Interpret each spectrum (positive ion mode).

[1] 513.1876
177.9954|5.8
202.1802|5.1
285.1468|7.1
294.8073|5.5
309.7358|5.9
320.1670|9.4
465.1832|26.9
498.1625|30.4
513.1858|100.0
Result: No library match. Formula candidates: C27H33N2O4S2+, score 0.16. Losses from the precursor: CH4S to 465.1832. Eluted at 5.5 min.

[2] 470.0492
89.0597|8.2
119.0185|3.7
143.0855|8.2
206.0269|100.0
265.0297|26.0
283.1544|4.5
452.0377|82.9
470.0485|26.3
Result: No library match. No confident formula. Losses from the precursor: H2O to 452.0377. Low-mass fragments fit 143.0855 C11H11+, 89.0597 C4H9O2+. Eluted at 5.5 min.

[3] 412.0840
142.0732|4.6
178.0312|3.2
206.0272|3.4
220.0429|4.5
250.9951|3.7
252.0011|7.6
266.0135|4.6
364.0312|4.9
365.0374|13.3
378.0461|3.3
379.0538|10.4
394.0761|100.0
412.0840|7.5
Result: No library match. Formula candidates: C21H16ClFN3O3+, score 0.32. Eluted at 4.8 min.

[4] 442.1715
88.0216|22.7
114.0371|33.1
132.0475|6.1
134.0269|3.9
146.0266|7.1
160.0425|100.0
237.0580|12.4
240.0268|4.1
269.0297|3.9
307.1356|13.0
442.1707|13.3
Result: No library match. Formula candidates: C21H32NO5S2+, score 0.11. Eluted at 5.1 min.

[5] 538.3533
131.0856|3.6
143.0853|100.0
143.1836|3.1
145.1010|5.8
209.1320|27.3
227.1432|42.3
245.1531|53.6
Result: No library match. Formula candidates: C33H48NO5+, score 0.68. If C33H48NO5+: assigned ions: 245.1531 C16H21O2+, 227.1432 C16H19O+, 209.1320 C16H17+, 145.1010 C11H13+, 143.0853 C11H11+. Eluted at 5.4 min.

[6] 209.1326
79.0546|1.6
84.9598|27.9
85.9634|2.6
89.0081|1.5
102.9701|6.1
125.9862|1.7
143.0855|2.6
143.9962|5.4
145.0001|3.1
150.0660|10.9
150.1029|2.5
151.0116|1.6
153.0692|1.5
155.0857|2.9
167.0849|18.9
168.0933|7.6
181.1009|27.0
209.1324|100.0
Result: Best ion formula, uncertain: C16H17+. Possibly formed in the source. Confidence 0.88. Eluted at 4.8 min.
Peak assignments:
- m/z 79.0546 C6H7+ loss of C10H10
- m/z 143.0855 C11H11+ loss of C5H6
- m/z 153.0692 C12H9+ loss of C4H8
- m/z 155.0857 C12H11+ loss of C4H6
- m/z 167.0849 C13H11+ loss of C3H6
- m/z 168.0933 C13H12+•
- m/z 181.1009 C14H13+ loss of C2H4
- m/z 209.1324 precursor

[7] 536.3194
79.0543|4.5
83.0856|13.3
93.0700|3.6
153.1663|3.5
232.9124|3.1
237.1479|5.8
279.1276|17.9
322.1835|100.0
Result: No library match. Formula candidates: C33H46NO3S+, score 0.14. Low-mass fragments fit 83.0856 C6H11+. Eluted at 5.6 min.

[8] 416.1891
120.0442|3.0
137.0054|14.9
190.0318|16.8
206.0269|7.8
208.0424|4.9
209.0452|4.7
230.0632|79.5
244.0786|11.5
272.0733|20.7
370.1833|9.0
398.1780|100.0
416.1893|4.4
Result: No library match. Formula candidates: C17H31NNaO9+, score 0.57; C23H30NO4S+, score 0.41. The first would be C17H31NO9 as [M+Na]+. If C17H31NNaO9+: assigned ions: 398.1780 C17H29NNaO8+, 370.1833 C16H29NNaO7+, 272.0733 C9H15NNaO7+, 244.0786 C8H15NNaO6+, 230.0632 C7H13NNaO6+, 209.0452 C10H9O5+, 208.0424 C4H11NNaO7+, 206.0269 C4H9NNaO7+, 190.0318 C4H9NNaO6+. Losses from the precursor: H2O to 398.1780. Eluted at 5.2 min.

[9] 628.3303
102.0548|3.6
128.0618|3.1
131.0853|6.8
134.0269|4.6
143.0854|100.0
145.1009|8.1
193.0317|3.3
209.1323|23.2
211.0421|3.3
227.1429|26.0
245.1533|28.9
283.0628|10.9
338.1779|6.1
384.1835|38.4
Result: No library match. No confident formula. Low-mass fragments fit 145.1009 C11H13+, 143.0854 C11H11+, 131.0853 C10H11+. Eluted at 5.1 min.

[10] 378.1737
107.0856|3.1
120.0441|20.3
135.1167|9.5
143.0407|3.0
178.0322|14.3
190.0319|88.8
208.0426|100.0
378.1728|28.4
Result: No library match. Formula candidates: C20H28NO4S+, score 0.87. The first would be C20H27NO4S as [M+H]+. If C20H28NO4S+: fragment formulas: 208.0426 C10H10NO2S+, 190.0319 C10H8NOS+, 178.0322 C9H8NOS+, 135.1167 C10H15+, 120.0441 C7H6NO+. Eluted at 5.5 min.

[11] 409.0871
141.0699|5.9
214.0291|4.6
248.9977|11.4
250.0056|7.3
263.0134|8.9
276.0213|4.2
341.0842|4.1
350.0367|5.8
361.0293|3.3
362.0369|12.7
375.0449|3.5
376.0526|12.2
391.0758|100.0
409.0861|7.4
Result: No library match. Formula candidates: C23H19Cl2N2O+, score 0.80. The first would be C23H18Cl2N2O as [M+H]+. If C23H19Cl2N2O+: main product ions: 391.0758 C23H17Cl2N2+, 263.0134 C13H9Cl2N2+, 248.9977 C12H7Cl2N2+, 141.0699 C11H9+. Losses from the precursor: H2O to 391.0758. Eluted at 4.8 min.

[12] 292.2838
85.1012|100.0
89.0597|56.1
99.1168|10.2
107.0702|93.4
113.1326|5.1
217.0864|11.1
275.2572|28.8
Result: Tentatively 2-(2-dodecoxyethoxy)ethanol, CCCCCCCCCCCCOCCOCCO or a related isomer (C16H34O3, [M+NH4]+). Class: Organooxygen compounds. Confidence 0.53. Eluted at 5.4 min.
Peak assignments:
- m/z 85.1012 C6H13+
- m/z 99.1168 C7H15+ loss of C9H23NO3
- m/z 107.0702 C4H11O3+ loss of C12H27N
- m/z 113.1326 C8H17+ loss of C8H21NO3
- m/z 275.2572 C16H35O3+ loss of NH3
Candidates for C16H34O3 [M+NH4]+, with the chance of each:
- 2-(2-dodecoxyethoxy)ethanol, CCCCCCCCCCCCOCCOCCO 0.53
- 2-[2-(10-methylundecoxy)ethoxy]ethanol, CC(C)CCCCCCCCCOCCOCCO 0.04
- 2-[2-(9-methylundecoxy)ethoxy]ethanol, CCC(C)CCCCCCCCOCCOCCO 0.03
- something else 0.40

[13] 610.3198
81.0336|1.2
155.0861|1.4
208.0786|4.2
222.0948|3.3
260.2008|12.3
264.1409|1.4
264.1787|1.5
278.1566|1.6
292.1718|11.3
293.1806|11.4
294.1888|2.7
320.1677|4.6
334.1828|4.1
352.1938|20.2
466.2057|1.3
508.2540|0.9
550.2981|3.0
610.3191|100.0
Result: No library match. No confident formula. Losses from the precursor: C2H4O2 to 550.2981. Low-mass fragments fit 155.0861 C12H11+, 81.0336 C5H5O+. Eluted at 5.0 min.

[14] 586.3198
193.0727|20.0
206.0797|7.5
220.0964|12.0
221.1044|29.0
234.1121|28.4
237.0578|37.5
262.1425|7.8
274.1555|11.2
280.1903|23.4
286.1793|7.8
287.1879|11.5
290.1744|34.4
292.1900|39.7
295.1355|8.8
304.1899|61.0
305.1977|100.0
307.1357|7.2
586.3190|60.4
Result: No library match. Formula candidates: C29H48NO11+, score 0.44; C27H49NNaO11+, score 0.08. Eluted at 5.6 min.

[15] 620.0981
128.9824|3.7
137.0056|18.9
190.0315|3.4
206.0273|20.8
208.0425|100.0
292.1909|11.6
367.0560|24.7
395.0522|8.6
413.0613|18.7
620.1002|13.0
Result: Best ion formula, uncertain: C30H26N3O6S3+. Confidence 0.55. Eluted at 5.5 min.
Peak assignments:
- m/z 137.0056 C7H5OS+
- m/z 206.0273 C10H8NO2S+
- m/z 208.0425 C10H10NO2S+
- m/z 620.1002 precursor

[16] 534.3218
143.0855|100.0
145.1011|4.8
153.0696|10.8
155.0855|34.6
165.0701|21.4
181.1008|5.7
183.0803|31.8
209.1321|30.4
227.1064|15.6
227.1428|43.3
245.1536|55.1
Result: Best ion formula, uncertain: C33H44NO5+. This ion alone may not settle the call. Confidence 0.52. Eluted at 5.4 min.
Peak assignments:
- m/z 143.0855 C11H11+
- m/z 145.1011 C11H13+
- m/z 153.0696 C12H9+
- m/z 155.0855 C12H11+
- m/z 165.0701 C13H9+
- m/z 181.1008 C14H13+
- m/z 183.0803 C13H11O+
- m/z 209.1321 C16H17+
- m/z 227.1064 C15H15O2+
- m/z 227.1428 C16H19O+
- m/z 245.1536 C16H21O2+

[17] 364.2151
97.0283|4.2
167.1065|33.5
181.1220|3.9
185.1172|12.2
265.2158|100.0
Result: Best ion formula, uncertain: C17H34NO5S+. Confidence 0.58. Eluted at 4.7 min.
Peak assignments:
- m/z 97.0283 C5H5O2+
- m/z 167.1065 C10H15O2+ loss of C7H19NO3S
- m/z 185.1172 C10H17O3+ loss of C7H17NO2S
- m/z 265.2158 C17H29O2+ loss of H5NO3S

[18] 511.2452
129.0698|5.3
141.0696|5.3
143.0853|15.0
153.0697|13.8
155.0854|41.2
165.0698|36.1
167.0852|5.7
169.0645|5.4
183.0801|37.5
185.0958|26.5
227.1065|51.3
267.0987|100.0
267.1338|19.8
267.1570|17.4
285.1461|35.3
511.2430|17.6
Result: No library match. No confident formula. Low-mass fragments fit 155.0854 C12H11+, 143.0853 C11H11+, 141.0696 C11H9+, 129.0698 C10H9+. Eluted at 5.4 min.

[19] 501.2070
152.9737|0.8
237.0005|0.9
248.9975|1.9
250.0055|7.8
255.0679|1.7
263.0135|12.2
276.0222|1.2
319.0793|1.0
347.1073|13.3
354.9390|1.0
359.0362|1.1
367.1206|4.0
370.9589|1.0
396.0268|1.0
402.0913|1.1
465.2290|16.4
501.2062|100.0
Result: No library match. Formula candidates: C28H35Cl2N2O2+, score 0.09. Losses from the precursor: HCl to 465.2290. Eluted at 5.3 min.

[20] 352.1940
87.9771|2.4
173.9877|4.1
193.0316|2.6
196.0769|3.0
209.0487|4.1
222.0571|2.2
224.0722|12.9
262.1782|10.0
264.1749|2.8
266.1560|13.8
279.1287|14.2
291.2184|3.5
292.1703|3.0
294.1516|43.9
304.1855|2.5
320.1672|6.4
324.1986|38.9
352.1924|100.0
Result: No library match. Formula candidates: C19H30NO3S+, score 0.40. Losses from the precursor: CO to 324.1986, CH4O to 320.1672. Eluted at 5.3 min.

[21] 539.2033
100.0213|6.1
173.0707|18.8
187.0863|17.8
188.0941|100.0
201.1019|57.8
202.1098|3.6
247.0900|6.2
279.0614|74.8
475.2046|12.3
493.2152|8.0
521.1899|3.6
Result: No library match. Formula candidates: C29H35N2O4S2+, score 0.27. Eluted at 5.2 min.

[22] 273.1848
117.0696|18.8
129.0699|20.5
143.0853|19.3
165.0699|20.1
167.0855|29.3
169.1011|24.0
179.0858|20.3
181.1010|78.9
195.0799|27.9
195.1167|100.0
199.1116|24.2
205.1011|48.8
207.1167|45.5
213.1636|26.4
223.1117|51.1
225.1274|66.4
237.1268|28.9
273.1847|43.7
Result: Best ion formula, uncertain: C18H25O2+. Confidence 0.80. Eluted at 4.9 min.
Peak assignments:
- m/z 117.0696 C9H9+ loss of C9H16O2
- m/z 129.0699 C10H9+ loss of C8H16O2
- m/z 143.0853 C11H11+ loss of C7H14O2
- m/z 169.1011 C13H13+ loss of C5H12O2
- m/z 195.1167 C15H15+ loss of C3H10O2
- m/z 199.1116 C14H15O+ loss of C4H10O
- m/z 207.1167 C16H15+ loss of C2H10O2
- m/z 213.1636 C16H21+ loss of C2H4O2
- m/z 225.1274 C16H17O+ loss of C2H8O
- m/z 273.1847 precursor

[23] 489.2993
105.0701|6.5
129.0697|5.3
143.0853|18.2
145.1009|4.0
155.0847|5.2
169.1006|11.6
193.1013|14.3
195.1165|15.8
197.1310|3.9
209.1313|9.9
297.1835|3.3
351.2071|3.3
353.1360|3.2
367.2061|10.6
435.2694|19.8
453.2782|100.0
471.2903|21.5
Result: Best ion formula, uncertain: C32H41O4+. Confidence 0.77. Eluted at 5.4 min.
Peak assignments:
- m/z 105.0701 C8H9+
- m/z 129.0697 C10H9+
- m/z 143.0853 C11H11+
- m/z 145.1009 C11H13+
- m/z 155.0847 C12H11+
- m/z 169.1006 C13H13+
- m/z 193.1013 C15H13+
- m/z 195.1165 C15H15+
- m/z 209.1313 C16H17+
- m/z 435.2694 C32H35O+ loss of 3 H2O
- m/z 453.2782 C32H37O2+ loss of 2 H2O
- m/z 471.2903 C32H39O3+ loss of H2O

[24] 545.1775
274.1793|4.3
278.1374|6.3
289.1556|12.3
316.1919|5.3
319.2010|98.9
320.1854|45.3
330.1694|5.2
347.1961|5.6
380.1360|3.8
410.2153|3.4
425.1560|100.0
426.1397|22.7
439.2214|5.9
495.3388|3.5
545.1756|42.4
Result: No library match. Formula candidates: C26H29N2O11+, score 0.13. Eluted at 5.0 min.

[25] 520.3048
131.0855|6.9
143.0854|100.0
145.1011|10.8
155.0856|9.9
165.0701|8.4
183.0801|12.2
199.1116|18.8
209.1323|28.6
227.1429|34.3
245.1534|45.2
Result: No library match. Formula candidates: C32H42NO5+, score 0.64; C25H47NO8P+, score 0.11. If C32H42NO5+: peaks explained: 245.1534 C16H21O2+, 227.1429 C16H19O+, 209.1323 C16H17+, 199.1116 C14H15O+, 183.0801 C13H11O+, 165.0701 C13H9+, 155.0856 C12H11+, 145.1011 C11H13+, 143.0854 C11H11+, 131.0855 C10H11+. Eluted at 5.4 min.

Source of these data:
Sample origin: Pseudomonas
Instrument: Q Exactive
Sample metadata: fraction: 6
Project: Fractions Pseudomonas
